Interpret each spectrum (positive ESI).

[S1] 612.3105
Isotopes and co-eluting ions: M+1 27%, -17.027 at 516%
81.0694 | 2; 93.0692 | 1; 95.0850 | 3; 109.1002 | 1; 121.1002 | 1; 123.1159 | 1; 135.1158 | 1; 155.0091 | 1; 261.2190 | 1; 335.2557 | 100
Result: Formula candidates: C41H42NO4+ 0.56. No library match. Observed at 1.3 min. CE 27.

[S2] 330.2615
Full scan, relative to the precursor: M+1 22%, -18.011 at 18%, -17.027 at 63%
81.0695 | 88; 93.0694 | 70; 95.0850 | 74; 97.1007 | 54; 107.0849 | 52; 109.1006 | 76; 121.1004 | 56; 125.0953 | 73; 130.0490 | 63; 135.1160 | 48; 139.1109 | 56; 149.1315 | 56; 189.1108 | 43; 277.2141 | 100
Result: By mass alone: 139.1109 C9H15O+, 130.0490 C5H8NO3+, 125.0953 C8H13O+, 121.1004 C9H13+, 109.1006 C8H13+, 107.0849 C8H11+, 97.1007 C7H13+, 95.0850 C7H11+, 93.0694 C7H9+, 81.0695 C6H9+. Formula: undetermined. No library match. Observed at 1.3 min. CE 27.

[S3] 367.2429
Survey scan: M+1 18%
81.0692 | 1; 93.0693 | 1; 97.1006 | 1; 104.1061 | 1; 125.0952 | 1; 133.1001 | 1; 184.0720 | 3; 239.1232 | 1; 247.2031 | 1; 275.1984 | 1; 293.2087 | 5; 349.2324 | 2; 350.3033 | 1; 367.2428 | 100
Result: By mass alone: 133.1001 C10H13+, 125.0952 C8H13O+, 104.1061 C5H14NO+, 97.1006 C7H13+, 93.0693 C7H9+, 81.0692 C6H9+. Formula: undetermined. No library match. Observed at 1.3 min. CE 27.

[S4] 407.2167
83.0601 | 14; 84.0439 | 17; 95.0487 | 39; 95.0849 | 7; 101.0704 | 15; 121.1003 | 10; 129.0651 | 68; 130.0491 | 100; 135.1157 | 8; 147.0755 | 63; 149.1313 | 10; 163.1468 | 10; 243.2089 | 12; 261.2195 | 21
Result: By mass alone: 163.1468 C12H19+, 149.1313 C11H17+, 147.0755 C5H11N2O3+, 135.1157 C10H15+, 130.0491 C5H8NO3+, 129.0651 C5H9N2O2+, 121.1003 C9H13+, 101.0704 C4H9N2O+, 95.0849 C7H11+, 95.0487 C6H7O+, 84.0439 C4H6NO+, 83.0601 C4H7N2+. Formula candidates: C21H31N2O6+ 0.19. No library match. The spectrum may be mixed. Observed at 1.5 min. CE 27.

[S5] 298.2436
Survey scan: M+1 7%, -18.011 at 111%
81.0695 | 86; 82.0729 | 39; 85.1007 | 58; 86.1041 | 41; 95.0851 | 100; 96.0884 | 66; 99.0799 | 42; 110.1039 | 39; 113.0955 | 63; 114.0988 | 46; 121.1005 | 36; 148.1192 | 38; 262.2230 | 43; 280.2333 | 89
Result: By mass alone: 95.0851 C7H11+, 85.1007 C6H13+, 81.0695 C6H9+. Formula: undetermined. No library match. Observed at 1.4 min. CE 27.

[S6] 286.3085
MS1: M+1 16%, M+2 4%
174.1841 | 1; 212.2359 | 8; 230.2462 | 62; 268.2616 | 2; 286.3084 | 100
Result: Ion formula probably C18H40NO+. Observed at 1.3 min. CE 27.
Peak assignments: 286.3084 precursor; 230.2462 C14H32NO+; 212.2359 C14H30N+

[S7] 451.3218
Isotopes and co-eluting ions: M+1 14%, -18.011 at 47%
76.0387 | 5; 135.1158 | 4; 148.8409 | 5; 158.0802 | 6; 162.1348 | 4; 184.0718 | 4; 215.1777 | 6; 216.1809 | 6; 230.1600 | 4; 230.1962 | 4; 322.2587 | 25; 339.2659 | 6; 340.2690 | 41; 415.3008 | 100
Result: By mass alone: 158.0802 C7H12NO3+, 76.0387 C2H6NO2+. Formula: undetermined. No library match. Observed at 1.3 min. CE 27.

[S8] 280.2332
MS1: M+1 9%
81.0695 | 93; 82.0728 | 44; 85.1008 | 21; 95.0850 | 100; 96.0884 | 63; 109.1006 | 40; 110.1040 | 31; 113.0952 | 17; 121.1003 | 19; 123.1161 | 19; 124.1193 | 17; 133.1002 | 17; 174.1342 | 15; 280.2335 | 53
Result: By mass alone: 113.0952 C7H13O+. Formula: undetermined. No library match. Observed at 1.3 min. CE 27.

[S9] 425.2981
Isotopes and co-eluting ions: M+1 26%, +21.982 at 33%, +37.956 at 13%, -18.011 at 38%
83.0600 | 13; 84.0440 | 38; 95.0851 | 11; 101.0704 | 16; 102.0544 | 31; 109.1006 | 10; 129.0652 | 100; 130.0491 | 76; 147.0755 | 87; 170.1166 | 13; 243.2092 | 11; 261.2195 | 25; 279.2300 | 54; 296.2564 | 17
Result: By mass alone: 170.1166 C9H16NO2+, 147.0755 C5H11N2O3+, 130.0491 C5H8NO3+, 129.0652 C5H9N2O2+, 109.1006 C8H13+, 102.0544 C4H8NO2+, 101.0704 C4H9N2O+, 95.0851 C7H11+, 84.0440 C4H6NO+, 83.0600 C4H7N2+. Formula: undetermined. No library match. Observed at 1.3 min. CE 27.

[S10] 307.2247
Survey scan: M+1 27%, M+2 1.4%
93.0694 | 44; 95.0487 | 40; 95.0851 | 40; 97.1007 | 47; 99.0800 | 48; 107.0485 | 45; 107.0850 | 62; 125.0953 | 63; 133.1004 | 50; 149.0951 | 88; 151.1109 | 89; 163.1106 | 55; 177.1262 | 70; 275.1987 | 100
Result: By mass alone: 163.1106 C11H15O+, 151.1109 C10H15O+, 149.0951 C10H13O+, 133.1004 C10H13+, 125.0953 C8H13O+, 107.0850 C8H11+, 107.0485 C7H7O+, 99.0800 C6H11O+, 97.1007 C7H13+, 95.0851 C7H11+, 95.0487 C6H7O+, 93.0694 C7H9+. Formula: undetermined. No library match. Observed at 1.4 min. CE 27.

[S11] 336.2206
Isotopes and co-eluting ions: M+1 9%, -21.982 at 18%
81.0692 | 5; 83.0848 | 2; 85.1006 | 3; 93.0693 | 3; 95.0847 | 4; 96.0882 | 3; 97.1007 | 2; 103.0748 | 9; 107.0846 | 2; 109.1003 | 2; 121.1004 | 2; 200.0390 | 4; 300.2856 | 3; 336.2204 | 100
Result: By mass alone: 121.1004 C9H13+, 109.1003 C8H13+, 107.0846 C8H11+, 103.0748 C5H11O2+, 97.1007 C7H13+, 95.0847 C7H11+, 93.0693 C7H9+, 85.1006 C6H13+, 83.0848 C6H11+, 81.0692 C6H9+. Formula: undetermined. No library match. Observed at 1.4 min. CE 27.

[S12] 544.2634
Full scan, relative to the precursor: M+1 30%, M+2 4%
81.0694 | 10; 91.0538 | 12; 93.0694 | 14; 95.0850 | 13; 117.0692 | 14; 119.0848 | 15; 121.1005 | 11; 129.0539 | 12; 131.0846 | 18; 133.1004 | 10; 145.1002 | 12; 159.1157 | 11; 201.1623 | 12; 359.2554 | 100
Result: By mass alone: 159.1157 C12H15+, 145.1002 C11H13+, 133.1004 C10H13+, 131.0846 C10H11+, 129.0539 C6H9O3+, 121.1005 C9H13+, 119.0848 C9H11+, 117.0692 C9H9+, 95.0850 C7H11+, 93.0694 C7H9+, 91.0538 C7H7+, 81.0694 C6H9+. Formula candidates: C32H38N3O3S+ 0.12. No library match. Observed at 1.3 min. CE 27.

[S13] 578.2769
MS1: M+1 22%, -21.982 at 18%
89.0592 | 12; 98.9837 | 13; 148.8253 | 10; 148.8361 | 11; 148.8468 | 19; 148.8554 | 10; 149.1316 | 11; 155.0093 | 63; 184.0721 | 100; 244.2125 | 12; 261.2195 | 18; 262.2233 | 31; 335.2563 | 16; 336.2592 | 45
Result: By mass alone: 149.1316 C11H17+, 89.0592 C4H9O2+. Formula: undetermined. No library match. Observed at 1.4 min. CE 27.

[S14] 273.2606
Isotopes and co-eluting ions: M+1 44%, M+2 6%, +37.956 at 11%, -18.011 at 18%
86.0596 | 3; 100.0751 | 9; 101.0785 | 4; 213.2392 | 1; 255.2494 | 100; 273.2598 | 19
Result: Losses from the precursor: H2O to 255.2494. Formula: undetermined. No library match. Observed at 1.3 min. CE 27.

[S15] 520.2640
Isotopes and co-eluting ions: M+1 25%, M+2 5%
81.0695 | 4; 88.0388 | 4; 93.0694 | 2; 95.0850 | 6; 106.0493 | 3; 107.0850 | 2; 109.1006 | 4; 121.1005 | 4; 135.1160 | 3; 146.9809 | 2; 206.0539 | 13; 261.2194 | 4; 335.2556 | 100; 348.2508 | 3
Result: By mass alone: 95.0850 C7H11+. Formula candidates: C22H44NNaO9P+ 0.14. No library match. Observed at 1.4 min. CE 27.

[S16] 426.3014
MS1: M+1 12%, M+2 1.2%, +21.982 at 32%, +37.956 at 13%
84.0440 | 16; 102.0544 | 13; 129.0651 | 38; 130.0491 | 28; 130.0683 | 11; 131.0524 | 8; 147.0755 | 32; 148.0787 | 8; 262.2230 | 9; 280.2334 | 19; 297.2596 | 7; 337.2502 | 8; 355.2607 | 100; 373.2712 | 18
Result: By mass alone: 147.0755 C5H11N2O3+, 130.0491 C5H8NO3+, 129.0651 C5H9N2O2+, 102.0544 C4H8NO2+, 84.0440 C4H6NO+. Formula: undetermined. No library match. Observed at 1.3 min. CE 27.

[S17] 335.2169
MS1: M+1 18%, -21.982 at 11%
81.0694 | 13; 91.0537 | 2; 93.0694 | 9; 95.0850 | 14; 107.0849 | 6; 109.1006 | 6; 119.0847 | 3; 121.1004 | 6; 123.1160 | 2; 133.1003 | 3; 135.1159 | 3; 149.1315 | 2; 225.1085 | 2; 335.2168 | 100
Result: Ion formula probably C18H32NaO4+. Observed at 1.3 min. CE 27.
Peak assignments: 335.2168 precursor; 225.1085 C10H18NaO4+; 149.1315 C11H17+; 135.1159 C10H15+; 133.1003 C10H13+; 123.1160 C9H15+; 121.1004 C9H13+; 119.0847 C9H11+; 109.1006 C8H13+; 107.0849 C8H11+; 95.0850 C7H11+; 93.0694 C7H9+; 91.0537 C7H7+; 81.0694 C6H9+

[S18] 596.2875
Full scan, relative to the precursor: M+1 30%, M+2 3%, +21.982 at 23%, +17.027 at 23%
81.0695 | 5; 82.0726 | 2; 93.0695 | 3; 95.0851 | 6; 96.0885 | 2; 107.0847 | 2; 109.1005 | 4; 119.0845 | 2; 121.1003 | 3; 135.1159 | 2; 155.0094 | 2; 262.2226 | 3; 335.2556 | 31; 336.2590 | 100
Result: By mass alone: 95.0851 C7H11+, 81.0695 C6H9+. Formula: undetermined. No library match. Observed at 1.3 min. CE 27.

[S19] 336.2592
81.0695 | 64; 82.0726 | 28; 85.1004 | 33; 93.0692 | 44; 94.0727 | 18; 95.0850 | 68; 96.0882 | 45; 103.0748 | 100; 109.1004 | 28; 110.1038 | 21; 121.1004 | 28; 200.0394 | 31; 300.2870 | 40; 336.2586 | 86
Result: By mass alone: 121.1004 C9H13+, 109.1004 C8H13+, 103.0748 C5H11O2+, 95.0850 C7H11+, 93.0692 C7H9+, 85.1004 C6H13+, 81.0695 C6H9+. Formula: undetermined. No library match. The spectrum may be mixed. Observed at 1.4 min. CE 27.

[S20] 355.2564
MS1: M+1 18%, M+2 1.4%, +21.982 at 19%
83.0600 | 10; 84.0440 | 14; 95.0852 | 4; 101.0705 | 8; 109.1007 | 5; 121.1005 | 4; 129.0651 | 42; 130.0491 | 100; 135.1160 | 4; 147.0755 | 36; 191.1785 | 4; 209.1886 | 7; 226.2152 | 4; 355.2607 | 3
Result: By mass alone: 147.0755 C5H11N2O3+, 130.0491 C5H8NO3+, 129.0651 C5H9N2O2+, 101.0705 C4H9N2O+, 84.0440 C4H6NO+, 83.0600 C4H7N2+. Formula: undetermined. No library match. Observed at 1.4 min. CE 27.

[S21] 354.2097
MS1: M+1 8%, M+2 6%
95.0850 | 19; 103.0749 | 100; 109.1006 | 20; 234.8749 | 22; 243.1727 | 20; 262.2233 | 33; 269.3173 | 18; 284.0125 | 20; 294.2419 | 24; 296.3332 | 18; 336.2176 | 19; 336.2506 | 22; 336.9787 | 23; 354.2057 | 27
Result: By mass alone: 109.1006 C8H13+, 103.0749 C5H11O2+, 95.0850 C7H11+. Formula: undetermined. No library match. Observed at 1.4 min. CE 27.

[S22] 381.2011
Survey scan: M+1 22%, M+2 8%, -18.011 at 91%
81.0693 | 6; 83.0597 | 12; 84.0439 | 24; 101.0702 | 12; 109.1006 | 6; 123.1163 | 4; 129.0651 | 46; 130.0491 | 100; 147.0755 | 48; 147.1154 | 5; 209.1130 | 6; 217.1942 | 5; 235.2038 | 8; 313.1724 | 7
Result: By mass alone: 147.1154 C11H15+, 147.0755 C5H11N2O3+, 130.0491 C5H8NO3+, 129.0651 C5H9N2O2+, 109.1006 C8H13+, 101.0702 C4H9N2O+, 84.0439 C4H6NO+, 83.0597 C4H7N2+, 81.0693 C6H9+. Formula candidates: C19H29N2O6+ 0.17. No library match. Observed at 1.5 min. CE 27.

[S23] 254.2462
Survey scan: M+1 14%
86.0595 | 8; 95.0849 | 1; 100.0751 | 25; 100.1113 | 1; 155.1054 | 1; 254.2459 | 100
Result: Ion formula probably C16H32NO+. Observed at 1.3 min. CE 27.
Peak assignments: 254.2459 precursor; 100.0751 C5H10NO+; 86.0595 C4H8NO+

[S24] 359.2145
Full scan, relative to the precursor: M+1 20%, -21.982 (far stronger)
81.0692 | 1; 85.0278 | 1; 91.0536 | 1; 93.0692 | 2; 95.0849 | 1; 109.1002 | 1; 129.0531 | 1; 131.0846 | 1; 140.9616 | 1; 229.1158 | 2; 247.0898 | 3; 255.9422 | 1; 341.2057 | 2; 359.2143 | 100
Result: By mass alone: 131.0846 C10H11+, 109.1002 C8H13+, 95.0849 C7H11+, 93.0692 C7H9+, 91.0536 C7H7+, 85.0278 C4H5O2+, 81.0692 C6H9+. Formula: undetermined. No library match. Observed at 1.4 min. CE 27.

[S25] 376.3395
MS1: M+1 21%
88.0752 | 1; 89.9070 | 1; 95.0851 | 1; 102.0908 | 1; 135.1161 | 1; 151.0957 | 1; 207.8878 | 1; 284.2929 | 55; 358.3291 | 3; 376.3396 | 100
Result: Ion formula probably C21H46NO4+. Observed at 1.5 min. CE 27.
Possible structures for C21H45NO4 [M+H]+ (probability): 5-(hexadecylamino)pentane-1,2,3,4-tetrol, CCCCCCCCCCCCCCCCNCC(O)C(O)C(O)CO, p=0.29; none of these, p=0.71
Peak assignments: 376.3396 precursor; 358.3291 C21H44NO3+; 284.2929 C18H38NO+

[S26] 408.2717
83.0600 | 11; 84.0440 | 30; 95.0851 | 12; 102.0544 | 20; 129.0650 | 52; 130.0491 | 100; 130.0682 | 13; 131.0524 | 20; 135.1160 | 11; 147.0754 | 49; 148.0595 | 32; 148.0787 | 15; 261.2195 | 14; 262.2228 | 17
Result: By mass alone: 147.0754 C5H11N2O3+, 135.1160 C10H15+, 130.0491 C5H8NO3+, 129.0650 C5H9N2O2+, 102.0544 C4H8NO2+, 95.0851 C7H11+, 84.0440 C4H6NO+, 83.0600 C4H7N2+. Formula: undetermined. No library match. The spectrum may be mixed. Observed at 1.3 min. CE 27.

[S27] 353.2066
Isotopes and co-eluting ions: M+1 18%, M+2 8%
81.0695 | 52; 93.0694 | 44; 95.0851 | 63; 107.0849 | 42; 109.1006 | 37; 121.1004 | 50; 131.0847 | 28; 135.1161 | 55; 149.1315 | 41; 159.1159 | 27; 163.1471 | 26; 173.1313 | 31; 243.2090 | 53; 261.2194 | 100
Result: By mass alone: 173.1313 C13H17+, 163.1471 C12H19+, 159.1159 C12H15+, 149.1315 C11H17+, 135.1161 C10H15+, 131.0847 C10H11+, 121.1004 C9H13+, 109.1006 C8H13+, 107.0849 C8H11+, 95.0851 C7H11+, 93.0694 C7H9+, 81.0695 C6H9+. Formula: undetermined. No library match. Observed at 1.5 min. CE 27.

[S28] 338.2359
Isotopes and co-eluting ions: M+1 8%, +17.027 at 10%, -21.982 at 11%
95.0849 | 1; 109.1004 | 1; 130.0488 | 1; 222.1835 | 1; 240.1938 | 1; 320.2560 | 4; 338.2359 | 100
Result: By mass alone: 130.0488 C5H8NO3+, 109.1004 C8H13+, 95.0849 C7H11+. Formula: undetermined. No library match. Observed at 1.3 min. CE 27.

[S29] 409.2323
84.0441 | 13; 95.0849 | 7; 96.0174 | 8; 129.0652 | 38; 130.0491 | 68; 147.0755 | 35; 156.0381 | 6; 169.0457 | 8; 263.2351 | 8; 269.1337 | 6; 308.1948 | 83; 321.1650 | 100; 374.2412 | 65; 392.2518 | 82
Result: By mass alone: 147.0755 C5H11N2O3+, 130.0491 C5H8NO3+, 129.0652 C5H9N2O2+, 95.0849 C7H11+, 84.0441 C4H6NO+. Formula: undetermined. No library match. The spectrum may be mixed. Observed at 1.5 min. CE 27.

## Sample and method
Source: Helicoverpa armigera
Mass spectrometer: Thermo Fusion Tribrid Orbitrap
Study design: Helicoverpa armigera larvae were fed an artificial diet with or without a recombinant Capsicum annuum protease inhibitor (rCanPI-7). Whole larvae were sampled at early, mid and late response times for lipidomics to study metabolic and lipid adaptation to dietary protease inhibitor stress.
Run details: time: late response (48 h); method: positive mode; material: whole larvae; treatment: artificial diet with rCanPI-7 protease inhibitor; medium: artificial diet
Title: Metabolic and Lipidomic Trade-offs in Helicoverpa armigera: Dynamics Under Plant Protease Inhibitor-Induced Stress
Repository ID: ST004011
